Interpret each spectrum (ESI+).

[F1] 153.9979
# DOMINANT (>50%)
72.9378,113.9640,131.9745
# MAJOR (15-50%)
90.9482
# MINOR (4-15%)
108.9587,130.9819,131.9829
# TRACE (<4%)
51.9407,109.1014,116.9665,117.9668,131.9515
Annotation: Reads as inorganic or metal-containing ion. Estimated probability 0.80. It comes off at 6.0 min.

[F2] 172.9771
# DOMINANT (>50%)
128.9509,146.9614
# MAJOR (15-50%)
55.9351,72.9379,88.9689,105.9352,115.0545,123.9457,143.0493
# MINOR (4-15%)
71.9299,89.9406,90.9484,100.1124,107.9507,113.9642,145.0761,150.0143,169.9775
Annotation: Reads as inorganic or metal-containing ion. Estimated probability 0.80. It comes off at 5.8 min.

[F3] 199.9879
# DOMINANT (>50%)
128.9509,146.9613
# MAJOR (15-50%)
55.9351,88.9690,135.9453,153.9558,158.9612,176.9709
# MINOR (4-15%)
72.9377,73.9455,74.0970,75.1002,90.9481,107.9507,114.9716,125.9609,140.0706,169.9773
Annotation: Reads as inorganic or metal-containing ion. Estimated probability 0.80. It comes off at 5.8 min.

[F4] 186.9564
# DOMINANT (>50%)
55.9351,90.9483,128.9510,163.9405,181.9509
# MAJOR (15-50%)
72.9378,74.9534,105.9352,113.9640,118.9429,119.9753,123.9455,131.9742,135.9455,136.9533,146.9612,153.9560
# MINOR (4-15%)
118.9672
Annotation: Reads as inorganic or metal-containing ion. Estimated probability 0.80. It comes off at 6.0 min.

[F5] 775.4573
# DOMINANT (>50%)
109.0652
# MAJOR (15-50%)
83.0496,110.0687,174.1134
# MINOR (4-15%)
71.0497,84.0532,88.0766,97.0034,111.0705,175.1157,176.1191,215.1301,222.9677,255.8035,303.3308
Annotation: Peaks explained: 174.1134 C8H16NO3+, 109.0652 C7H9O+, 97.0034 C3HN2O2+, 88.0766 C4H10NO+, 83.0496 C5H7O+, 71.0497 C4H7O+. Best ion formula, uncertain: C38H67N2O14+. Estimated probability 0.67. It comes off at 6.0 min.
Ranked candidates for C38H63NO14 [M+NH4]+: Leucomycin A7, CCC(=O)OC1C(C)OC(OC2C(C)OC(OC3C(CC=O)CC(C)C(O)C=CC=CCC(C)OC(=O)CC(O)C3OC)C(O)C2N(C)C)CC1(C)O: 0.09; CCCC(=O)OC1C(C)OC(OC2C(C)OC(OC3C(CC=O)CC(C)C(O)C=CC=CCC(C)OC(=O)CC(O)C3O)C(O)C2N(C)C)CC1(C)O (in silico): 0.04; not listed: 0.87

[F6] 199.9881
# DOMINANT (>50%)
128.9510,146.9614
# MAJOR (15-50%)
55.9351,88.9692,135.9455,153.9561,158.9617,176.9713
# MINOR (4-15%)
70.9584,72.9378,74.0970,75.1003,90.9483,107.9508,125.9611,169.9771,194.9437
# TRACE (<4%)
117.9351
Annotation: Reads as inorganic or metal-containing ion. Estimated probability 0.80. It comes off at 6.0 min.

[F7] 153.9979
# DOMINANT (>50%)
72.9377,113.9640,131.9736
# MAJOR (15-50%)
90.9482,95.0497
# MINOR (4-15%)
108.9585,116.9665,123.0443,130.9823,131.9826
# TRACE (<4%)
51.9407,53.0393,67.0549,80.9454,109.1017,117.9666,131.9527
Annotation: Reads as inorganic or metal-containing ion. Estimated probability 0.80. It comes off at 5.9 min.

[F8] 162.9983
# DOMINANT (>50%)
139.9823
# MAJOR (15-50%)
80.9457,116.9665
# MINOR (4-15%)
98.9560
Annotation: Reads as inorganic or metal-containing ion. Estimated probability 0.80. It comes off at 6.0 min.

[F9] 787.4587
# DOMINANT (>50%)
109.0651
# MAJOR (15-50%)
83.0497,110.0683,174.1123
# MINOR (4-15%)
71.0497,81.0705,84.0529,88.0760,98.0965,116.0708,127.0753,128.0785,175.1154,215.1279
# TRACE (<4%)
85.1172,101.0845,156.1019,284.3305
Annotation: Assigned ions: 174.1123 C8H16NO3+, 109.0651 C7H9O+. C39H67N2O14+; most likely C39H66N2O14 as [M+H]+. No structure assigned. Estimated probability 0.84. It comes off at 5.8 min.

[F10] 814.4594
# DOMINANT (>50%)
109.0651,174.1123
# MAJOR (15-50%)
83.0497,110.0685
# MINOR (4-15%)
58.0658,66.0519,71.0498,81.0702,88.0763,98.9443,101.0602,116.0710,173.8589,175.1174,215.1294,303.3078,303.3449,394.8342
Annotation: Fragments: 174.1123 C8H16NO3+, 116.0710 C5H10NO2+, 109.0651 C7H9O+, 88.0763 C4H10NO+, 83.0497 C5H7O+, 71.0498 C4H7O+. C41H68NO15+; most likely C41H67NO15 as [M+H]+. No structure assigned. Class: Carboxylic acids and derivatives. Estimated probability 0.95. It comes off at 6.0 min.
Ranked candidates for C41H67NO15 [M+H]+: Leucomycin V, 3-acetate 4B-butanoate, CCCC(=O)OC1C(C)OC(OC2C(C)OC(OC3C(CC=O)CC(C)C(O)C=CC=CCC(C)OC(=O)CC(OC(C)=O)C3OC)C(O)C2N(C)C)CC1(C)O: 0.19; midecamycin, CCC(=O)OC1CC(=O)OC(C)CC=CC=CC(O)C(C)CC(CC=O)C(OC2OC(C)C(OC3CC(C)(O)C(OC(=O)CC)C(C)O3)C(N(C)C)C2O)C1OC: 0.13; CCCC(=O)OC1C(C)OC(OC2C(C)OC(OC3C(CC=O)CC(C)C(OC(C)=O)C=CC=CCC(C)OC(=O)CC(O)C3OC)C(O)C2N(C)C)CC1(C)O: 0.07; COC1C(OC(C)=O)CC(=O)OC(C)CC=CC=CC(O)C(C)CC(CC=O)C1OC1OC(C)C(OC2CC(C)(O)C(OC(=O)C(C)C)C(C)O2)C(N(C)C)C1O (in silico): 0.07; CCCC(=O)OC1(C)CC(OC2C(C)OC(OC3C(CC=O)CC(C)C(O)C=CC=CCC(C)OC(=O)CC(OC(C)=O)C3OC)C(O)C2N(C)C)OC(C)C1O: 0.06; not listed: 0.48

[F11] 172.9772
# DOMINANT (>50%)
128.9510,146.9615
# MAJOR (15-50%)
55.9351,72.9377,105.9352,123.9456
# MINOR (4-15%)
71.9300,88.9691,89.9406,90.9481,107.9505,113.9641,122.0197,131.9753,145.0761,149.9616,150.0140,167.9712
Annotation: Reads as inorganic or metal-containing ion. Estimated probability 0.80. It comes off at 6.0 min.

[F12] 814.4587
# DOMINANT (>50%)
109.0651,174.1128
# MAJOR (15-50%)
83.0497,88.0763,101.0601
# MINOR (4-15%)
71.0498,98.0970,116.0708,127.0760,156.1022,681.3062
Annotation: C41H68NO15+; most likely C41H67NO15 as [M+H]+. No structure assigned. Class: Carboxylic acids and derivatives. Estimated probability 0.98. It comes off at 6.0 min.
Ranked candidates for C41H67NO15 [M+H]+: Leucomycin V, 3-acetate 4B-butanoate, CCCC(=O)OC1C(C)OC(OC2C(C)OC(OC3C(CC=O)CC(C)C(O)C=CC=CCC(C)OC(=O)CC(OC(C)=O)C3OC)C(O)C2N(C)C)CC1(C)O: 0.19; midecamycin, CCC(=O)OC1CC(=O)OC(C)CC=CC=CC(O)C(C)CC(CC=O)C(OC2OC(C)C(OC3CC(C)(O)C(OC(=O)CC)C(C)O3)C(N(C)C)C2O)C1OC: 0.13; CCCC(=O)OC1C(C)OC(OC2C(C)OC(OC3C(CC=O)CC(C)C(OC(C)=O)C=CC=CCC(C)OC(=O)CC(O)C3OC)C(O)C2N(C)C)CC1(C)O: 0.07; COC1C(OC(C)=O)CC(=O)OC(C)CC=CC=CC(O)C(C)CC(CC=O)C1OC1OC(C)C(OC2CC(C)(O)C(OC(=O)C(C)C)C(C)O2)C(N(C)C)C1O (in silico): 0.07; CCCC(=O)OC1(C)CC(OC2C(C)OC(OC3C(CC=O)CC(C)C(O)C=CC=CCC(C)OC(=O)CC(OC(C)=O)C3OC)C(O)C2N(C)C)OC(C)C1O: 0.06; not listed: 0.48

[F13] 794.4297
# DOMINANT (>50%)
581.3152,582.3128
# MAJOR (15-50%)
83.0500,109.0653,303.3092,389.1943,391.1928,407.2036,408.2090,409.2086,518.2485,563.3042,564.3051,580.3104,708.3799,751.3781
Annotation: [M+Na]+ of C39H65NO14; a weak lead is Leucomycin A5, CCCC(=O)OC1C(C)OC(OC2C(C)OC(OC3C(CC=O)CC(C)C(O)C=CC=CCC(C)OC(=O)CC(O)C3OC)C(O)C2N(C)C)CC1(C)O or something close to it. A better scan would help confirm this. Estimated probability 0.52. It comes off at 5.9 min.
Ranked candidates for C39H65NO14 [M+Na]+: Leucomycin A5, CCCC(=O)OC1C(C)OC(OC2C(C)OC(OC3C(CC=O)CC(C)C(O)C=CC=CCC(C)OC(=O)CC(O)C3OC)C(O)C2N(C)C)CC1(C)O: 0.31; CCC(=O)OC1C(C)OC(OC2C(C)OC(OC3C(CC=O)CC(C)C(O)C=CC=CCC(C)OC(=O)CC(O)C3OC)C(O)C2N(C)C)CC1(C)OC: 0.06; CCCC(=O)OC1(C)CC(OC2C(C)OC(OC3C(CC=O)CC(C)C(O)C=CC=CCC(C)OC(=O)CC(O)C3OC)C(O)C2N(C)C)OC(C)C1O: 0.05; CCCC(=O)OC1C(C)OC(OC2C(C)OC(OC3C(CC=O)CC(C)C=CC=CC(O)CC(C)OC(=O)CC(O)C3OC)C(O)C2N(C)C)CC1(C)O: 0.04; COC1C(O)CC(=O)OC(C)CC=CC=CC(O)C(C)CC(CC=O)C1OC1OC(C)C(OC2CC(C)(O)C(OC(=O)C(C)C)C(C)O2)C(N(C)C)C1O (in silico): 0.03; not listed: 0.51

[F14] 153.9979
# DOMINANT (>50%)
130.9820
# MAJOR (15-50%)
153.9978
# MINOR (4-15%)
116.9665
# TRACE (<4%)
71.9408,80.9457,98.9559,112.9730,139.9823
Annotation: Reads as inorganic or metal-containing ion. Estimated probability 0.80. It comes off at 5.9 min.

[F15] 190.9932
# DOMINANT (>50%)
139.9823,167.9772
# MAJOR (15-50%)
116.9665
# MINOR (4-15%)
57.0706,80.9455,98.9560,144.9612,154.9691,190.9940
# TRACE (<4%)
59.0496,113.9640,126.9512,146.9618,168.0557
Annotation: Reads as inorganic or metal-containing ion. Estimated probability 0.80. It comes off at 6.0 min.

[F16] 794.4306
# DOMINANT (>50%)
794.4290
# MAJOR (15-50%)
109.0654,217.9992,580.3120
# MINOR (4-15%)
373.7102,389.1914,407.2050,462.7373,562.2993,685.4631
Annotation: Main product ions: 562.2993 C28H45NNaO9+, 407.2050 C20H32NaO7+, 389.1914 C29H25O+, 109.0654 C7H9O+. [M+Na]+ of C39H65NO14; a weak lead is Leucomycin A5, CCCC(=O)OC1C(C)OC(OC2C(C)OC(OC3C(CC=O)CC(C)C(O)C=CC=CCC(C)OC(=O)CC(O)C3OC)C(O)C2N(C)C)CC1(C)O or something close to it. Estimated probability 0.52. It comes off at 6.0 min.
Ranked candidates for C39H65NO14 [M+Na]+: Leucomycin A5, CCCC(=O)OC1C(C)OC(OC2C(C)OC(OC3C(CC=O)CC(C)C(O)C=CC=CCC(C)OC(=O)CC(O)C3OC)C(O)C2N(C)C)CC1(C)O: 0.38; CCC(=O)OC1C(C)OC(OC2C(C)OC(OC3C(CC=O)CC(C)C(O)C=CC=CCC(C)OC(=O)CC(O)C3OC)C(O)C2N(C)C)CC1(C)OC: 0.07; CCCC(=O)OC1(C)CC(OC2C(C)OC(OC3C(CC=O)CC(C)C(O)C=CC=CCC(C)OC(=O)CC(O)C3OC)C(O)C2N(C)C)OC(C)C1O: 0.06; CCCC(=O)OC1C(C)OC(OC2C(C)OC(OC3C(CC=O)CC(C)C=CC=CC(O)CC(C)OC(=O)CC(O)C3OC)C(O)C2N(C)C)CC1(C)O: 0.05; COC1C(O)CC(=O)OC(C)CC=CC=CC(O)C(C)CC(CC=O)C1OC1OC(C)C(OC2CC(C)(O)C(OC(=O)C(C)C)C(C)O2)C(N(C)C)C1O (in silico): 0.04; not listed: 0.40

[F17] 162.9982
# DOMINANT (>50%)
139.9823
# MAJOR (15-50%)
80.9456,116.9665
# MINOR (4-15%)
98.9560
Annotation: Reads as inorganic or metal-containing ion. Estimated probability 0.80. It comes off at 5.9 min.

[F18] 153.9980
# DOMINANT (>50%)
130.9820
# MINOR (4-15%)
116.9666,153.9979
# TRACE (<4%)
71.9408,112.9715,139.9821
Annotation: Reads as inorganic or metal-containing ion. Estimated probability 0.80. It comes off at 6.0 min.

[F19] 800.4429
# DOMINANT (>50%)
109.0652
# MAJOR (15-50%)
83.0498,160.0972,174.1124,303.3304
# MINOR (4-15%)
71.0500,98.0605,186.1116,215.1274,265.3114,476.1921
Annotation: Assigned ions: 174.1124 C8H16NO3+, 160.0972 C7H14NO3+, 109.0652 C7H9O+, 83.0498 C5H7O+. [M+H]+ of C40H65NO15; a weak lead is CCC(=O)OC1CC(=O)OC(C)CC=CC=CC(O)C(C)CC(CC=O)C(OC2OC(C)C(OC3CC(C)(O)C(OC(C)=O)C(C)O3)C(N(C)C)C2O)C1OC or something close to it. Class: Carboxylic acids and derivatives. Estimated probability 0.53. It comes off at 5.8 min.

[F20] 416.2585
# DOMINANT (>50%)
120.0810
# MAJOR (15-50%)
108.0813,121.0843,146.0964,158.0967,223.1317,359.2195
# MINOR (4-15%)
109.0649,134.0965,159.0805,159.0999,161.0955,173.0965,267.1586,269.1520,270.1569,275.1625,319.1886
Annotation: [M+H]+ of C28H33NO2; best candidate, uncertain: Metapristone, CC#CC1(O)CCC2C3CCC4=CC(=O)CCC4=C3C(c3ccc(NC)cc3)CC21C. Class: Steroids and steroid derivatives. A better scan would help confirm this. Estimated probability 0.56. It comes off at 5.8 min.
Ranked candidates for C28H33NO2 [M+H]+: Metapristone, CC#CC1(O)CCC2C3CCC4=CC(=O)CCC4=C3C(c3ccc(NC)cc3)CC21C: 0.56; not listed: 0.44

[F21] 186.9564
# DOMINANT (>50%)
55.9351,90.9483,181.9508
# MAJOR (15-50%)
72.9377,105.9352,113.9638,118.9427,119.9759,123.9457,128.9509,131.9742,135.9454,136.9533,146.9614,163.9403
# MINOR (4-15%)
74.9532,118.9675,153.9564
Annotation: Reads as inorganic or metal-containing ion. Estimated probability 0.80. It comes off at 5.9 min.

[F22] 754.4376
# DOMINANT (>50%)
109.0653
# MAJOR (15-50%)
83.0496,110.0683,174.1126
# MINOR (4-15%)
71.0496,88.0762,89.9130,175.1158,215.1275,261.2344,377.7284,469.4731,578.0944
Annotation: C39H64NO13+; most likely C39H63NO13 as [M+H]+. No structure assigned. Estimated probability 0.87. It comes off at 5.9 min.
Ranked candidates: Leucomycin A5, CCCC(=O)OC1C(C)OC(OC2C(C)OC(OC3C(CC=O)CC(C)C(O)C=CC=CCC(C)OC(=O)CC(O)C3OC)C(O)C2N(C)C)CC1(C)O as [M+H-H2O]+: 0.07; CCCC(=O)OC1C(C)OC(OC2C(C)OC(OC3C(CC=O)CC(C)=CC=CC=CCC(C)OC(=O)CC(O)C3OC)C(O)C2N(C)C)CC1(C)O as [M+H]+ (in silico): 0.05; not listed: 0.88

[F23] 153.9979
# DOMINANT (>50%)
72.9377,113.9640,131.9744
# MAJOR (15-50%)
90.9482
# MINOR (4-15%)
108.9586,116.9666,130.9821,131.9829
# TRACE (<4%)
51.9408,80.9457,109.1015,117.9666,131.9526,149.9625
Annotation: Reads as inorganic or metal-containing ion. Estimated probability 0.80. It comes off at 5.9 min.

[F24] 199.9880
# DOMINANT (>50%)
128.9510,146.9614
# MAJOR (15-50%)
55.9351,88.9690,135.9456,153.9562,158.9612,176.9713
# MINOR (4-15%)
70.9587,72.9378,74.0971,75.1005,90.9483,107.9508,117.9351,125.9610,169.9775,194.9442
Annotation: Reads as inorganic or metal-containing ion. Estimated probability 0.80. It comes off at 5.9 min.

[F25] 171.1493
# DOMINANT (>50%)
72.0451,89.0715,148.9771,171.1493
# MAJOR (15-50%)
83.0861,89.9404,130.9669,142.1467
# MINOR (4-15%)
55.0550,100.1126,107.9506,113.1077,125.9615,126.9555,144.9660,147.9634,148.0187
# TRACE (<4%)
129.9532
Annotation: [M+H]+ of C9H18N2O; a weak lead is 3-Cyclohexyl-1,1-dimethylurea, CN(C)C(=O)NC1CCCCC1 or something close to it. Estimated probability 0.56. It comes off at 5.8 min.
Ranked candidates for C9H18N2O [M+H]+: 3-Cyclohexyl-1,1-dimethylurea, CN(C)C(=O)NC1CCCCC1: 0.47; not listed: 0.53

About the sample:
Mass spectrometer: Q Exactive HF
Preparation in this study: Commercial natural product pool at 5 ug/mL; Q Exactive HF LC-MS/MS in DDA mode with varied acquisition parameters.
Method: DDA, monoisotopic selection off
Dose: 5 ug/mL
Material: commercial natural products pool
Data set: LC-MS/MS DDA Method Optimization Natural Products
